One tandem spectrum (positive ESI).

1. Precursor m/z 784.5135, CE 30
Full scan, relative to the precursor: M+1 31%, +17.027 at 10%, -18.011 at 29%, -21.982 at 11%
88.1110	4
184.0732	100	C5H15NO4P+
185.0786	5
274.9625	3
451.0741	4
595.4711	5	C39H63O4+
What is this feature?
Tentatively the lipid PC 34:5;O2 (C42H74NO10P, [M+H]+). A better scan would help confirm this. It comes off at 383 s.

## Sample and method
Organism: Caenorhabditis elegans
Mass spectrometer: Thermo Orbitrap ID-X Tribrid
Sample: genotype: osm-8(dr170) mutant; medium: NGM plates with OP50, 51 mM NaCl; material: whole worms (day 1 adults); method: positive mode lipidomics, C18; time: day 1 adult; chromatography: Reversed phase; Thermo Accucore Vanquish C18+ UHPLC (100 x 2.1mm, 1.5um)
Study: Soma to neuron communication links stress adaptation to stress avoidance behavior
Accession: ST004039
